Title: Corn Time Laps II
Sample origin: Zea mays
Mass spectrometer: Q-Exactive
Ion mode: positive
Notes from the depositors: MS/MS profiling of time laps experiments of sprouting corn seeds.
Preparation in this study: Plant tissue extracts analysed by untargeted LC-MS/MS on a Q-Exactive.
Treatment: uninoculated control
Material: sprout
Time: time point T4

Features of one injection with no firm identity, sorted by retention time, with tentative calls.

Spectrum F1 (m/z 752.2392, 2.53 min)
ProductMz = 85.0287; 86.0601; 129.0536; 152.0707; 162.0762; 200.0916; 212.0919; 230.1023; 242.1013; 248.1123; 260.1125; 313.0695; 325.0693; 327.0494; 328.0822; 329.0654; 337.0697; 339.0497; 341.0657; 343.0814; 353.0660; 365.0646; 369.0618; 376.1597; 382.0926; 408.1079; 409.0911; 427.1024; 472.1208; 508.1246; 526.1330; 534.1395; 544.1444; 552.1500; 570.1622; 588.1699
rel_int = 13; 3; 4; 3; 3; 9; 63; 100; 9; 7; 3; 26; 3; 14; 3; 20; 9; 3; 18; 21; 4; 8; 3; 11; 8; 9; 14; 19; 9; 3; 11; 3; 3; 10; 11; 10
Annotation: Ion formula probably C34H42NO18+.
Annotated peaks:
  85.0287: C4H5O2+
  200.0916: C9H14NO4+
  212.0919: C10H14NO4+
  230.1023: C10H16NO5+
  242.1013: C11H16NO5+
  248.1123: C10H18NO6+
  313.0695: C17H13O6+
  327.0494: C17H11O7+
  329.0654: C17H13O7+
  337.0697: C19H13O6+
  341.0657: C18H13O7+
  343.0814: C18H15O7+
  365.0646: C20H13O7+
  376.1597: C16H26NO9+
  382.0926: C20H16NO7+
  408.1079: C22H18NO7+
  409.0911: C22H17O8+
  427.1024: C22H19O9+
  526.1330: C26H24NO11+
  552.1500: C25H28O14+•
  570.1622: C28H28NO12+
  588.1699: C28H30NO13+

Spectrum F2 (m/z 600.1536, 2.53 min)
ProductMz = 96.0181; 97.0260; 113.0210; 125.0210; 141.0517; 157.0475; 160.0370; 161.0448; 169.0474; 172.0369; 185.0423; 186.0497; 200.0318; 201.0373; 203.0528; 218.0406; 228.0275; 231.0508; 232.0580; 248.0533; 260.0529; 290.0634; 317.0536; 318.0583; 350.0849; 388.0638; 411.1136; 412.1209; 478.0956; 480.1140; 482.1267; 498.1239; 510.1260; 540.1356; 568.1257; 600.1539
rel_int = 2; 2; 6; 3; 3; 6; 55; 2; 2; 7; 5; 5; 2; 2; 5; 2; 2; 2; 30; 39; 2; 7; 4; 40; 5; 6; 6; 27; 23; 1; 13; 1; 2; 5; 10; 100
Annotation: Tentative formulas, best first: C23H31NNaO16+ (score 0.18, explains 100%). Precursor loses CH4O to 568.1257.

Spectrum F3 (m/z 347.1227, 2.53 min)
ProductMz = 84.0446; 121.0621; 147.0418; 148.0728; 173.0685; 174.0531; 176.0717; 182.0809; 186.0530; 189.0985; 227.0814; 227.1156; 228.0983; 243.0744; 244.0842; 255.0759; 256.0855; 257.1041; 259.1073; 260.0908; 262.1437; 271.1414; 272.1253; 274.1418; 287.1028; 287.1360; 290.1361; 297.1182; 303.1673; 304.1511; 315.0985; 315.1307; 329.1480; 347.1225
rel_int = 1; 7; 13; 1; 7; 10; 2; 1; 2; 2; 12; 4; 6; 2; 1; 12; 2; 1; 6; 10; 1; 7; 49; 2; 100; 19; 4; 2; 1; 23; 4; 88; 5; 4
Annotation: Likely formula C17H18N2O6 ([M+H]+, ion C17H19N2O6+).

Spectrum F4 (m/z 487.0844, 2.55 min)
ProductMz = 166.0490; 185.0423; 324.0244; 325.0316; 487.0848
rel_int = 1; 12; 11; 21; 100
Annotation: [M+Na]+ of C21H20O12; a weak lead is Hyperoside, O=c1c(OC2OC(CO)C(O)C(O)C2O)c(-c2ccc(O)c(O)c2)oc2cc(O)cc(O)c12 or something close to it.
Annotated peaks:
  185.0423: C6H10NaO5+
  324.0244: C15H9NaO7+•
  325.0316: C15H10NaO7+
  487.0848: precursor
Structure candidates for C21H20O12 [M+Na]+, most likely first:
  Hyperoside, O=c1c(OC2OC(CO)C(O)C(O)C2O)c(-c2ccc(O)c(O)c2)oc2cc(O)cc(O)c12 65%
  Isoquercitroside, O=c1c(OC2OC(C(O)CO)C(O)C2O)c(-c2ccc(O)c(O)c2)oc2cc(O)cc(O)c12 8%
  not listed 27%

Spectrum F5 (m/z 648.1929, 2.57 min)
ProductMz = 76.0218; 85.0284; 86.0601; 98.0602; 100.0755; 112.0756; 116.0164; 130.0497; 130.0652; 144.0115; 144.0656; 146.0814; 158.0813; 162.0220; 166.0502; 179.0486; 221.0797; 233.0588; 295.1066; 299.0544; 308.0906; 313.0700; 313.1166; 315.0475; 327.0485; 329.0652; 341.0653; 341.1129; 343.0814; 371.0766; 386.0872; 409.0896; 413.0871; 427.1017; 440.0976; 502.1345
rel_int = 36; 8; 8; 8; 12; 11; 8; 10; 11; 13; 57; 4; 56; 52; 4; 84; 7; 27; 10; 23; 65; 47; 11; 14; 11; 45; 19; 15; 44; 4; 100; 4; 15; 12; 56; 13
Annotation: Ion formula probably C30H34NO15+. A better scan would help confirm this.
Annotated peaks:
  85.0284: C4H5O2+
  86.0601: C4H8NO+
  98.0602: C5H8NO+
  100.0755: C5H10NO+
  112.0756: C6H10NO+
  130.0497: C5H8NO3+
  130.0652: C9H8N+
  144.0656: C6H10NO3+
  146.0814: C6H12NO3+
  158.0813: C7H12NO3+
  166.0502: C8H8NO3+
  179.0486: C13H7O+
  233.0588: C16H9O2+
  295.1066: C14H17NO6+•
  299.0544: C16H11O6+
  308.0906: C18H14NO4+
  313.0700: C17H13O6+
  313.1166: C14H19NO7+•
  329.0652: C17H13O7+
  341.0653: C18H13O7+
  343.0814: C18H15O7+
  371.0766: C19H15O8+
  386.0872: C19H16NO8+
  413.0871: C21H17O9+
  427.1017: C22H19O9+
  440.0976: C22H18NO9+
  502.1345: C24H24NO11+

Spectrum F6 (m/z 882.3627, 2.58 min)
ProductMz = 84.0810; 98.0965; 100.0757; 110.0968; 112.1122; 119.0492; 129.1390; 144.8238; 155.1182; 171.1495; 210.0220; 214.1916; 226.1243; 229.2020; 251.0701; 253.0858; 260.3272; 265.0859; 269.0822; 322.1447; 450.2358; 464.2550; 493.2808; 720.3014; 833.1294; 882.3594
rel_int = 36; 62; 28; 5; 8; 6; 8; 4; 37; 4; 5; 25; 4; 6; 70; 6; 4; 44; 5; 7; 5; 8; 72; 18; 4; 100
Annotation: By mass alone: 171.1495 C9H19N2O+, 155.1182 C8H15N2O+, 129.1390 C7H17N2+, 112.1122 C7H14N+, 110.0968 C7H12N+, 100.0757 C5H10NO+, 98.0965 C6H12N+, 84.0810 C5H10N+. Commonly read as 84.0810 (lysine or pipecolate immonium), though other structures fit.

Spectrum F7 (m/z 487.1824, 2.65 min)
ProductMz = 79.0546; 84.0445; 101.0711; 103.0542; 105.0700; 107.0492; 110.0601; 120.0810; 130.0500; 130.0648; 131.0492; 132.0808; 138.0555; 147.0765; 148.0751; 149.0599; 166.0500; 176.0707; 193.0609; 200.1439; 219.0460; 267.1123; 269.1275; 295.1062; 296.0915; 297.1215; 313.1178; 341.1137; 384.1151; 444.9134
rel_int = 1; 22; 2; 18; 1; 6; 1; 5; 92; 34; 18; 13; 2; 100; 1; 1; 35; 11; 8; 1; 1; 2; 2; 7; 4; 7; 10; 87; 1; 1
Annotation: Likely formula C23H26N4O8 ([M+H]+, ion C23H27N4O8+). Class: Carboxylic acids and derivatives.
Annotated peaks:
  84.0445: C4H6NO+
  103.0542: C8H7+
  107.0492: C7H7O+
  120.0810: C8H10N+
  130.0500: C5H8NO3+
  130.0648: C9H8N+
  131.0492: C9H7O+
  132.0808: C9H10N+
  147.0765: C5H11N2O3+
  166.0500: C8H8NO3+
  176.0707: C10H10NO2+
  193.0609: C9H9N2O3+
  296.0915: C17H14NO4+
  313.1178: C17H17N2O4+
  341.1137: C18H17N2O5+
Structure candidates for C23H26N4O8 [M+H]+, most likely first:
  NC(=O)CCC(NC(=O)C(Cc1ccccc1)N=CC=C1C=C(C(=O)O)NC(C(=O)O)C1)C(=O)O (in silico) 6%
  NC(=O)CCC(NC(=O)C1=CC(=CC=NC(Cc2ccccc2)C(=O)O)CC(C(=O)O)N1)C(=O)O (in silico) 5%
  not listed 89%

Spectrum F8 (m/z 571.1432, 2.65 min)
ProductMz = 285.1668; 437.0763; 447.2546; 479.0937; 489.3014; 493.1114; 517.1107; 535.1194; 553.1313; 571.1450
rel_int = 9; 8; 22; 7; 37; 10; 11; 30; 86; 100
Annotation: Likely formula C26H28O13 ([M+Na]+, ion C26H28NaO13+).
Annotated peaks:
  479.0937: C23H20NaO10+
  553.1313: C26H26NaO12+
  571.1450: precursor

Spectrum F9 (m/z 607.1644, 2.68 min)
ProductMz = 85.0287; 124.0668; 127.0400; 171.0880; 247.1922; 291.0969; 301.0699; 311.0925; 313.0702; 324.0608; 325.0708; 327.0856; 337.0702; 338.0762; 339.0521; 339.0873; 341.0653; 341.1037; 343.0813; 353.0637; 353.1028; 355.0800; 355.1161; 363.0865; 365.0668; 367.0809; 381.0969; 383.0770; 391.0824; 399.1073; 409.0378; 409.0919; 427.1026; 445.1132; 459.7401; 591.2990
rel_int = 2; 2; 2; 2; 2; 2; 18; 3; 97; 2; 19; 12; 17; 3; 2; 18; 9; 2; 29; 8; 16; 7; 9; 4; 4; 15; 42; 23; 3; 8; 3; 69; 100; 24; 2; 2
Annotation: Likely formula C28H30O15 ([M+H]+, ion C28H31O15+).
Annotated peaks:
  301.0699: C16H13O6+
  313.0702: C17H13O6+
  325.0708: C18H13O6+
  327.0856: C18H15O6+
  337.0702: C19H13O6+
  339.0873: C19H15O6+
  341.0653: C18H13O7+
  343.0813: C18H15O7+
  353.1028: C20H17O6+
  355.0800: C19H15O7+
  355.1161: C20H19O6+
  363.0865: C21H15O6+
  365.0668: C20H13O7+
  367.0809: C20H15O7+
  381.0969: C21H17O7+
  383.0770: C20H15O8+
  399.1073: C21H19O8+
  409.0919: C22H17O8+
  427.1026: C22H19O9+
  445.1132: C22H21O10+

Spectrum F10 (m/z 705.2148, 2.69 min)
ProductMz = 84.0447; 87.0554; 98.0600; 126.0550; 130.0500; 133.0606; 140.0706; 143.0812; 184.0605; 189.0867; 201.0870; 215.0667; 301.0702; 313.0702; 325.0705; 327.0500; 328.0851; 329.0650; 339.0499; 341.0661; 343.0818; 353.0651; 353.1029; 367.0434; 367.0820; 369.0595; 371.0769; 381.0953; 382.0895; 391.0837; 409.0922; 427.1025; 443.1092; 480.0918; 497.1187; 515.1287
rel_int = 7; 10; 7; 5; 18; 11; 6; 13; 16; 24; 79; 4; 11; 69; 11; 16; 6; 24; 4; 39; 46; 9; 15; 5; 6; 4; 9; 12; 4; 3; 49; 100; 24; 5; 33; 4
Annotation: By mass alone: 143.0812 C6H11N2O2+, 140.0706 C7H10NO2+, 130.0500 C5H8NO3+, 126.0550 C6H8NO2+, 98.0600 C5H8NO+, 87.0554 C3H7N2O+, 84.0447 C4H6NO+.

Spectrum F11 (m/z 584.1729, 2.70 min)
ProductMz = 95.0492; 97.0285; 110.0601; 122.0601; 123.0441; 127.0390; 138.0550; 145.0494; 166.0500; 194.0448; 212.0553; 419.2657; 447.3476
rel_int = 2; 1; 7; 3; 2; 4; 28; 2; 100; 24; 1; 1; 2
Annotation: Ion formula probably C24H30N3O14+.
Annotated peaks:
  110.0601: C6H8NO+
  138.0550: C7H8NO2+
  166.0500: C8H8NO3+
  194.0448: C9H8NO4+

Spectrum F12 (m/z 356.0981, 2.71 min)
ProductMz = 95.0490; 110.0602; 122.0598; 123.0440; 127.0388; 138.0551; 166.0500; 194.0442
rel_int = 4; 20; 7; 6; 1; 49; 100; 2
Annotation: [M+H-H2O]+ of C15H19NO10; a weak lead is DIMBOA + O-Hex, COc1ccc2c(c1)OC(OC1OC(CO)C(O)C(O)C1O)C(=O)N2O or something close to it.
Annotated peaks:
  110.0602: C6H8NO+
  122.0598: C7H8NO+
  123.0440: C7H7O2+
  138.0551: C7H8NO2+
  166.0500: C8H8NO3+
Structure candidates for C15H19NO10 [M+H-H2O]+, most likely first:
  DIMBOA + O-Hex, COc1ccc2c(c1)OC(OC1OC(CO)C(O)C(O)C1O)C(=O)N2O 32%
  not listed 68%

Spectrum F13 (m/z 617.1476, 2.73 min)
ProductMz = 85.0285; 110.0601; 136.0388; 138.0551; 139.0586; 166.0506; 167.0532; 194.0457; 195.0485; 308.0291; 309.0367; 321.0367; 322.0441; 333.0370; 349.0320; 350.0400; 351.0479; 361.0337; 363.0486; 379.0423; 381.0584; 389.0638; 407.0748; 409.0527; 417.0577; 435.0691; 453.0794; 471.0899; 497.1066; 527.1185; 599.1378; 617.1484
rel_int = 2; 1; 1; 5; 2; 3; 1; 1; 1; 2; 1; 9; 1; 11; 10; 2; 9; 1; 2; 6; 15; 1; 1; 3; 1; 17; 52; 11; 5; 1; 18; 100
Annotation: Likely 2''-O-rhamnosylisoorietin, CC1OC(OC2C(c3c(O)cc4oc(-c5ccc(O)c(O)c5)cc(=O)c4c3O)OC(CO)C(O)C2O)C(O)C(O)C1O or a close isomer (C27H30O15, [M+Na]+).
Annotated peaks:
  85.0285: C4H5O2+
  321.0367: C16H10NaO6+
  333.0370: C17H10NaO6+
  349.0320: C17H10NaO7+
  351.0479: C17H12NaO7+
  379.0423: C18H12NaO8+
  381.0584: C18H14NaO8+
  409.0527: C19H14NaO9+
  435.0691: C21H16NaO9+
  453.0794: C21H18NaO10+
  471.0899: C21H20NaO11+
  599.1378: C27H28NaO14+
  617.1484: precursor
Structure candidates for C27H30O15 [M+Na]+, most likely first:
  2''-O-rhamnosylisoorietin, CC1OC(OC2C(c3c(O)cc4oc(-c5ccc(O)c(O)c5)cc(=O)c4c3O)OC(CO)C(O)C2O)C(O)C(O)C1O 32%
  Orientin 2''-O-rhamnoside, CC1OC(OC2C(c3c(O)cc(O)c4c(=O)cc(-c5ccc(O)c(O)c5)oc34)OC(CO)C(O)C2O)C(O)C(O)C1O 4%
  not listed 64%

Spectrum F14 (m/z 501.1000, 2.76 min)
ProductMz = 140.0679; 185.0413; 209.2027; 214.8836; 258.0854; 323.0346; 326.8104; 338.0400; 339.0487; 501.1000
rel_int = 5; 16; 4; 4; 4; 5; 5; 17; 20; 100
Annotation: [M+Na]+ of C22H22O12; a weak lead is Isorhamnetin-3-O-glucoside, COc1cc(-c2oc3cc(O)cc(O)c3c(=O)c2OC2OC(CO)C(O)C(O)C2O)ccc1O or something close to it. Class: Flavonoids.
Annotated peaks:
  185.0413: C6H10NaO5+
  258.0854: C13H15NaO4+•
  338.0400: C16H11NaO7+•
  339.0487: C16H12NaO7+
  501.1000: precursor
Structure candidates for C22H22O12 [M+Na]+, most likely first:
  Isorhamnetin-3-O-glucoside, COc1cc(-c2oc3cc(O)cc(O)c3c(=O)c2OC2OC(CO)C(O)C(O)C2O)ccc1O 62%
  Rhamnetin 3-galactoside, COc1cc(O)c2c(=O)c(OC3OC(CO)C(O)C(O)C3O)c(-c3ccc(O)c(O)c3)oc2c1 20%
  not listed 18%

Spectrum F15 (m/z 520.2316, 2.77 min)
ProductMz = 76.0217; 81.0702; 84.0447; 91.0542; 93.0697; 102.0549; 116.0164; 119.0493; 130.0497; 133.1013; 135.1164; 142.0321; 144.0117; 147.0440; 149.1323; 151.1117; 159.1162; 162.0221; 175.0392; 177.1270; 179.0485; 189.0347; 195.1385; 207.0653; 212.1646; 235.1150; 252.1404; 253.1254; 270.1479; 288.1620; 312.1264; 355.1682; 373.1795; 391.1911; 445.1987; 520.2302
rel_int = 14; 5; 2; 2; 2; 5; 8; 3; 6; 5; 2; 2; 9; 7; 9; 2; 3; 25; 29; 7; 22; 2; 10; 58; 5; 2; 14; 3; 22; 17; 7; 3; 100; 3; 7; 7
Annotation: Likely formula C22H37N3O9S ([M+H]+, ion C22H38N3O9S+). Class: Carboxylic acids and derivatives.
Annotated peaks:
  76.0217: C2H6NS+
  81.0702: C6H9+
  102.0549: C4H8NO2+
  116.0164: C4H6NOS+
  130.0497: C5H8NO3+
  133.1013: C10H13+
  144.0117: C5H6NO2S+
  147.0440: C9H7O2+
  149.1323: C11H17+
  162.0221: C5H8NO3S+
  175.0392: C10H7O3+
  177.1270: C12H17O+
  195.1385: C12H19O2+
  207.0653: C11H11O4+
  212.1646: C12H22NO2+
  288.1620: C14H26NO3S+
  312.1264: C15H22NO4S+
  373.1795: C17H29N2O5S+
  445.1987: C20H33N2O7S+
  520.2302: precursor

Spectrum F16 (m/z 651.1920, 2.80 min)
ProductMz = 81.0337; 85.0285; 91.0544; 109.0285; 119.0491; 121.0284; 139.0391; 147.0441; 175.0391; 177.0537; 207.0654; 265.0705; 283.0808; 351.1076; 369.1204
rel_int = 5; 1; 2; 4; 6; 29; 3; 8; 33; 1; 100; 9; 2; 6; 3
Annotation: [M+H-H2O]+ of C30H36O17; a weak lead is Tenuifoliside B, COc1cc(C=CC(=O)OC2C(O)C(CO)OC2(CO)OC2OC(COC(=O)c3ccc(O)cc3)C(O)C(O)C2O)cc(OC)c1O or something close to it.
Annotated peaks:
  81.0337: C5H5O+
  119.0491: C8H7O+
  121.0284: C7H5O2+
  147.0441: C9H7O2+
  175.0391: C10H7O3+
  207.0654: C11H11O4+
  265.0705: C13H13O6+
  351.1076: C17H19O8+
Structure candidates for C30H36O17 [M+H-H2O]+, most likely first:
  Tenuifoliside B, COc1cc(C=CC(=O)OC2C(O)C(CO)OC2(CO)OC2OC(COC(=O)c3ccc(O)cc3)C(O)C(O)C2O)cc(OC)c1O 53%
  COc1cc(C=CC(=O)OCC2OC(OC3(CO)OC(CO)C(O)C3OC(=O)c3ccc(O)cc3)C(O)C(O)C2O)cc(OC)c1O (in silico) 7%
  not listed 40%
